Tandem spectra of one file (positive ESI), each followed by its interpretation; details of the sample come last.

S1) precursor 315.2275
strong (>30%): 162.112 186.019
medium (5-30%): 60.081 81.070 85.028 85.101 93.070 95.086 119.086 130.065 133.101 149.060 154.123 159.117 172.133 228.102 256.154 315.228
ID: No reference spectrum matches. Formula: undetermined. Neutral losses: C3H9N to 256.154. Low-mass fragments fit 172.133 C9H18NO2+, 162.112 C7H16NO3+, 154.123 C9H16NO+, 133.101 C10H13+, 119.086 C9H11+, 95.086 C7H11+, 93.070 C7H9+, 85.101 C6H13+, 85.028 C4H5O2+, 81.070 C6H9+, 60.081 C3H10N+. Commonly read as 85.028 (the acylcarnitine marker), though other structures fit. Retention 215 s.

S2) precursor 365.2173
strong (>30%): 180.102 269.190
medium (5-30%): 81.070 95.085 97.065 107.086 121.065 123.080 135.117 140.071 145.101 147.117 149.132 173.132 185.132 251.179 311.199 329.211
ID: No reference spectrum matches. Ranked ion formulas (unconfirmed): C18H29N4O4+ (score 0.11, explains 89%). Low-mass fragments fit 149.132 C11H17+, 147.117 C11H15+, 145.101 C11H13+, 140.071 C7H10NO2+, 135.117 C10H15+, 123.080 C8H11O+, 121.065 C8H9O+, 107.086 C8H11+, 97.065 C6H9O+, 95.085 C7H11+, 81.070 C6H9+. Retention 217 s.

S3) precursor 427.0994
strong (>30%): 251.068 [C14H12NaO3+]
medium (5-30%): 199.021 [C6H8NaO6+] 251.123 252.071 427.100 [C20H20NaO9+ (precursor)]
weak (<5%): 109.101 181.010 [C6H6NaO5+] 233.190 251.201
ID: Tentatively Resveratrol-3-O-glucuronide, O=C(O)C1OC(Oc2cc(O)cc(C=Cc3ccc(O)cc3)c2)C(O)C(O)C1O or a related isomer (C20H20O9, [M+Na]+). Retention 221 s.
Chance of each structure for C20H20O9 [M+Na]+: Resveratrol-3-O-glucuronide, O=C(O)C1OC(Oc2cc(O)cc(C=Cc3ccc(O)cc3)c2)C(O)C(O)C1O (0.52); Resveratrol 4'-O-glucuronide, O=C(O)C1OC(Oc2ccc(C=Cc3cc(O)cc(O)c3)cc2)C(O)C(O)C1O (0.17); not listed (0.31)

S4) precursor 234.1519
strong (>30%): 81.070 [C6H9+] 93.070 [C7H9+] 121.101 [C9H13+] 139.112 [C9H15O+] 187.148 217.126 [C11H21O2S+]
medium (5-30%): 69.070 [C5H9+] 95.085 [C7H11+] 97.101 [C7H13+] 105.070 [C8H9+] 107.085 [C8H11+] 109.101 [C8H13+] 119.085 [C9H11+] 131.086 133.101 [C10H13+] 145.101 157.122 [C9H17O2+] 188.151
ID: Tentative composition C11H24NO2S+. Retention 223 s.

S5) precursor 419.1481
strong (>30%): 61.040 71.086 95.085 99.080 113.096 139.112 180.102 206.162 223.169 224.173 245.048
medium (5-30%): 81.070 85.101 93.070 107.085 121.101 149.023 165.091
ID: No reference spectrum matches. Formula: undetermined. Low-mass fragments fit 139.112 C9H15O+, 121.101 C9H13+, 113.096 C7H13O+, 107.085 C8H11+, 99.080 C6H11O+, 95.085 C7H11+, 93.070 C7H9+, 85.101 C6H13+, 81.070 C6H9+, 71.086 C5H11+. Retention 224 s.

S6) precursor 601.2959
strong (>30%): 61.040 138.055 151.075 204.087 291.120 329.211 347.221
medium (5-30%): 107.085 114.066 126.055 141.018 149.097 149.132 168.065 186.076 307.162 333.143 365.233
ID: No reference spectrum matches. Ranked ion formulas (unconfirmed): C28H45N2O12+ (score 0.42, explains 97%). Low-mass fragments fit 149.132 C11H17+, 149.097 C10H13O+, 138.055 C7H8NO2+, 126.055 C6H8NO2+, 114.066 C4H8N3O+, 107.085 C8H11+. Retention 225 s.

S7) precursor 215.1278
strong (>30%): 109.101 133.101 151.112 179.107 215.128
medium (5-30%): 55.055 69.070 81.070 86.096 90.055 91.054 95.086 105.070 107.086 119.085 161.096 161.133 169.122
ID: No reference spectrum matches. Formula: undetermined. Neutral losses: 2 H2O to 179.107, 3 H2O to 161.096, CH2O2 + H2O to 151.112, C6H10O4 to 69.070. Low-mass fragments fit 169.122 C10H17O2+, 161.133 C12H17+, 151.112 C10H15O+, 109.101 C8H13+, 107.086 C8H11+, 95.086 C7H11+, 86.096 C5H12N+, 81.070 C6H9+, 69.070 C5H9+, 55.055 C4H7+. Commonly read as 86.096 (leucine or isoleucine immonium), though other structures fit. Retention 226 s.

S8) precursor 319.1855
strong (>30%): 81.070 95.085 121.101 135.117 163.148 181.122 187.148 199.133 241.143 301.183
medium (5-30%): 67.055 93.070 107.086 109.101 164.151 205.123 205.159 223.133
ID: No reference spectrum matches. Ranked ion formulas (unconfirmed): C14H27N2O6+ (score 0.27, explains 81%). Low-mass fragments fit 163.148 C12H19+, 135.117 C10H15+, 121.101 C9H13+, 109.101 C8H13+, 107.086 C8H11+, 95.085 C7H11+, 93.070 C7H9+, 81.070 C6H9+, 67.055 C5H7+. Retention 228 s.

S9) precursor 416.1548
strong (>30%): 149.023 [C8H5O3+]
medium (5-30%): 223.096 [C12H15O4+]
weak (<5%): 57.070 85.028 99.080 109.101 113.096 150.027 205.086 [C12H13O3+] 205.159 223.169 [C14H23O2+] 239.163 290.102 [C15H16NO5+] 291.102
ID: Tentatively CCCCOC(=O)c1ccccc1C(=O)OC1OC(C(=O)O)C(O)C(O)C1O or a related isomer (C18H22O10, [M+NH4]+). Likely class: Organooxygen compounds. Retention 228 s.
Chance of each structure for C18H22O10 [M+NH4]+: CCCCOC(=O)c1ccccc1C(=O)OC1OC(C(=O)O)C(O)C(O)C1O (0.65); not listed (0.35)

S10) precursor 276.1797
strong (>30%): 135.117 [C10H15+] 181.122 [C11H17O2+] 199.133 [C11H19O3+] 201.054 205.122 [C13H17O2+] 223.133 [C13H19O3+] 230.118 241.143 [C13H21O4+]
medium (5-30%): 91.054 [C7H7+] 130.065 163.112 [C11H15O+] 170.099 171.084 187.112 [C13H15O+] 188.109 190.058 216.105 234.116
ID: The ion is C13H26NO5+. Retention 229 s.

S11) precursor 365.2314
strong (>30%): 149.132 [C11H17+] 311.199 [C21H27O2+] 329.211 [C21H29O3+] 347.222 [C21H31O4+]
medium (5-30%): 81.070 [C6H9+] 93.070 [C7H9+] 95.085 [C7H11+] 107.085 [C8H11+] 121.065 [C8H9O+] 135.117 [C10H15+] 147.117 [C11H15+] 175.111 [C12H15O+] 225.164 243.174 [C17H23O+] 269.189 [C19H25O+] 271.205 [C19H27O+] 293.189 [C21H25O+] 299.200 [C20H27O2+]
ID: Tentatively Tetrahydrocortisone, CC12CCC(O)CC1CCC1C2C(=O)CC2(C)C1CCC2(O)C(=O)CO or a related isomer (C21H32O5, [M+H]+). Likely class: Steroids and steroid derivatives. Retention 231 s.
Chance of each structure for C21H32O5 [M+H]+: Tetrahydrocortisone, CC12CCC(O)CC1CCC1C2C(=O)CC2(C)C1CCC2(O)C(=O)CO (0.44); 18-Hydroxy-11-dehydrotetrahydrocorticosterone, CC12CCC(O)CC1CCC1C2C(=O)CC2(CO)C(C(=O)CO)CCC12 (0.09); CC12C=CC(=O)CC1CCC1C2CCC2(C)C1C(O)CC2(O)C(O)CO (0.04); CC12C(=CC(=O)CC1O)CCC1C2CCC2(C)C1CCC2(O)C(O)CO (0.04); not listed (0.39)

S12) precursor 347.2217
strong (>30%): 149.132 [C11H17+] 201.054 329.211 [C21H29O3+] 347.222 [C21H31O4+ (precursor)]
medium (5-30%): 81.070 [C6H9+] 93.070 [C7H9+] 95.085 [C7H11+] 107.086 [C8H11+] 109.101 [C8H13+] 121.065 [C8H9O+] 121.101 [C9H13+] 135.080 [C9H11O+] 147.117 [C11H15+] 225.164 [C17H21+] 243.174 [C17H23O+] 269.191 [C19H25O+] 299.200 [C20H27O2+] 311.199 [C21H27O2+]
ID: C21H31O4+; most likely C21H30O4 as [M+H]+. No structure assigned. Likely class: Steroids and steroid derivatives. Retention 231 s.
Chance of each structure: Tetrahydrocortisone, CC12CCC(O)CC1CCC1C2C(=O)CC2(C)C1CCC2(O)C(=O)CO as [M+H-H2O]+ (0.19); CC12CCCC=C1CCC1C2C(=O)CC2(C)C1CCC2(O)C(=O)CO as [M+H]+ (0.09); 21-hydroxy-5beta-pregnane-3,11,20-trione, CC12CC(=O)C3C(CCC4CC(=O)CCC43C)C1CCC2C(=O)CO as [M+H]+ (0.06); not listed (0.66)

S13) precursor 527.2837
strong (>30%): 187.112 [C13H15O+] 333.242 [C21H33O3+]
medium (5-30%): 95.085 [C7H11+] 135.117 [C10H15+] 141.018 [C6H5O4+] 149.133 [C11H17+] 151.075 [C9H11O2+] 159.117 [C12H15+] 177.091 [C11H13O2+] 188.115 191.107 [C12H15O2+] 253.195 [C19H25+] 269.190 [C19H25O+] 279.209 297.220 [C21H29O+] 315.231 [C21H31O2+] 334.244 351.253 [C21H35O4+]
ID: C27H43O10+; most likely C27H42O10 as [M+H]+. No structure assigned. Likely class: Steroids and steroid derivatives. Retention 231 s.

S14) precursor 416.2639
strong (>30%): 135.117 [C10H15+] 416.264 [C21H38NO7+ (precursor)]
medium (5-30%): 60.081 [C3H10N+] 67.055 [C5H7+] 79.054 [C6H7+] 81.070 [C6H9+] 85.029 [C4H5O2+] 93.070 [C7H9+] 95.085 [C7H11+] 107.086 [C8H11+] 109.101 [C8H13+] 121.101 [C9H13+] 144.102 [C7H14NO2+] 145.101 [C11H13+] 149.096 [C10H13O+] 153.128 [C10H17O+] 163.112 [C11H15O+] 205.122 [C13H17O2+]
ID: C21H38NO7+; most likely C21H37NO7 as [M+H]+. No structure assigned. Retention 233 s.

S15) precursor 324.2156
strong (>30%): 85.028 [C4H5O2+] 119.086 [C9H11+] 121.101 [C9H13+] 324.216 [C18H30NO4+ (precursor)]
medium (5-30%): 60.081 [C3H10N+] 81.070 [C6H9+] 93.070 [C7H9+] 107.085 [C8H11+] 122.104 135.117 [C10H15+] 145.101 [C11H13+] 163.111 [C11H15O+] 166.086 [C9H12NO2+] 177.091 [C11H13O2+] 181.086 [C10H13O3+] 192.048 289.180 [C18H25O3+]
weak (<5%): 149.096 [C10H13O+]
ID: C18H30NO4+; most likely C18H29NO4 as [M+H]+. No structure assigned. Retention 233 s.

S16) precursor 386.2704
strong (>30%): 386.268 [C24H36NO3+ (precursor)]
medium (5-30%): 70.065 [C4H8N+] 85.028 [C4H5O2+] 161.132 [C12H17+] 311.200 [C21H27O2+] 368.259 [C24H34NO2+]
weak (<5%): 60.081 [C3H10N+] 81.070 [C6H9+] 95.086 [C7H11+] 105.070 [C8H9+] 121.101 [C9H13+] 133.101 [C10H13+] 147.117 [C11H15+] 172.112 [C12H14N+] 183.117 [C14H15+] 189.127 [C13H17O+] 207.138 [C13H19O2+] 210.140 [C16H18+•]
ID: Tentative composition C24H36NO3+. Retention 235 s.

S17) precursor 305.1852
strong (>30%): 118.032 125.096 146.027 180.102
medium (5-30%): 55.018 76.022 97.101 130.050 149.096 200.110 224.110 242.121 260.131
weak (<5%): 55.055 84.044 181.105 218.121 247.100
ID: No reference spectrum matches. Formula: undetermined. Low-mass fragments fit 149.096 C10H13O+, 130.050 C5H8NO3+, 125.096 C8H13O+, 97.101 C7H13+, 55.018 C3H3O+. Retention 235 s.

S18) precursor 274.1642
strong (>30%): 84.044 [C4H6NO+] 102.055 [C4H8NO2+] 130.050 [C5H8NO3+] 148.060 [C5H10NO4+ (*NC(CCC(=O)O)C(=O)O)] 189.054
medium (5-30%): 57.070 [C4H9+ (*CCCC)] 69.070 [C5H9+] 86.096 [C5H12N+] 109.101 [C8H13+] 112.076 [C6H10NO+] 123.044 [C7H7O2+] 127.112 [C8H15O+ (*C(=O)CCCCCCC)] 147.044 [C9H7O2+] 152.107 [C9H14NO+] 161.060 [C10H9O2+]
weak (<5%): 84.081 [C5H10N+] 133.065 [C9H9O+] 171.044
ID: Likely Glu-C8:0, CCCCCCCC(=O)NC(CCC(=O)O)C(=O)O (C13H23NO5, [M+H]+). Likely class: Carboxylic acids and derivatives. Retention 237 s.
Chance of each structure for C13H23NO5 [M+H]+: Glu-C8:0, CCCCCCCC(=O)NC(CCC(=O)O)C(=O)O (0.80); not listed (0.20)

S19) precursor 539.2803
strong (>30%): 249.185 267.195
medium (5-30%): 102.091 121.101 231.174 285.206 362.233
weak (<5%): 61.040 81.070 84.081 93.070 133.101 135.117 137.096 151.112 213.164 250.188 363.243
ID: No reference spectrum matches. Ranked ion formulas (unconfirmed): C23H43N2O12+ (score 0.49, explains 97%). Low-mass fragments fit 121.101 C9H13+, 102.091 C5H12NO+. Retention 239 s.

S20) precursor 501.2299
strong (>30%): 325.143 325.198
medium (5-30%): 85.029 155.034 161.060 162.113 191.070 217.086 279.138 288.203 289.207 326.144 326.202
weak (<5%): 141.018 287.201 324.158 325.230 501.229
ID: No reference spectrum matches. Formula: undetermined. Neutral losses: C6H8O6 to 325.198. Low-mass fragments fit 162.113 C7H16NO3+, 85.029 C4H5O2+. Retention 239 s.

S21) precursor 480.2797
strong (>30%): 251.200 [C16H27O2+]
medium (5-30%): 81.070 [C6H9+] 83.086 [C6H11+] 86.096 95.085 [C7H11+] 109.101 [C8H13+] 121.101 [C9H13+] 133.101 [C10H13+] 135.117 [C10H15+] 159.117 [C12H15+] 175.148 [C13H19+] 215.179 [C16H23+] 233.190 [C16H25O+] 252.204 269.211 [C16H29O3+] 287.091 303.178 304.189
ID: Tentative composition C22H42NO10+. Retention 240 s.

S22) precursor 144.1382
strong (>30%): 88.076 [C4H10NO+] 98.096 [C6H12N+] 144.138 [C8H18NO+ (precursor)]
medium (5-30%): 57.070 [C4H9+] 74.060 [C3H8NO+] 79.018 84.960 88.023 98.060 99.044 102.091 [C5H12NO+] 102.970 121.966 122.019 126.091
weak (<5%): 56.965 71.049 [C4H7O+] 135.008
ID: C8H18NO+; most likely C8H17NO as [M+H]+. No structure assigned. Retention 240 s.
Chance of each structure for C8H17NO [M+H]+: Octanamide, CCCCCCCC(N)=O (0.10); not listed (0.90)

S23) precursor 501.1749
strong (>30%): 149.023 [C8H5O3+] 325.140 325.199
medium (5-30%): 61.040 85.028 [C4H5O2+] 97.101 [C7H13+] 141.018 [C6H5O4+] 143.107 [C8H15O2+] 155.034 [C7H7O4+] 161.060 [C10H9O2+] 162.112 163.039 [C9H7O3+] 167.034 [C8H7O4+] 191.070 [C11H11O3+] 217.086 [C13H13O3+] 279.137 [C19H19O2+] 324.156 [C17H24O6+•] 343.179
ID: Tentative composition C26H29O10+. A better scan would help confirm this. Retention 240 s.

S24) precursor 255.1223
strong (>30%): 195.102 [C11H15O3+]
medium (5-30%): 135.080 [C9H11O+] 177.091 [C11H13O2+] 191.107 [C12H15O2+] 196.105 237.112 [C13H17O4+]
weak (<5%): 85.028 [C4H5O2+] 93.070 95.085 107.086 109.065 131.085 133.065 149.096 193.086 219.138
ID: Tentatively 3,4-dimethyl-5-carboxyethyl-2-furanbutanoic acid, Cc1c(CCCC(=O)O)oc(CCC(=O)O)c1C or a related isomer (C13H18O5, [M+H]+). Retention 244 s.
Chance of each structure for C13H18O5 [M+H]+: 3,4-dimethyl-5-carboxyethyl-2-furanbutanoic acid, Cc1c(CCCC(=O)O)oc(CCC(=O)O)c1C (0.28); 4-methyl-5-carboxyethyl-2-furanpentanoic acid, Cc1cc(CCCCC(=O)O)oc1CCC(=O)O (0.19); not listed (0.53)

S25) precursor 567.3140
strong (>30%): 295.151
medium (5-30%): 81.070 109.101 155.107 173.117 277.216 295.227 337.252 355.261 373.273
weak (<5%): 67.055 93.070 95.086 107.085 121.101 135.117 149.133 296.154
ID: Tentative composition C30H47O10+. A better scan would help confirm this. Retention 252 s.

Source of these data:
Species: Homo sapiens
Mass spectrometer: Q Exactive
Material: urine
Method: C18 RP-UHPLC, positive mode, Q Exactive
Data set: IIN - Seed Urine Data
Keywords: Urine, Diabetes, Human
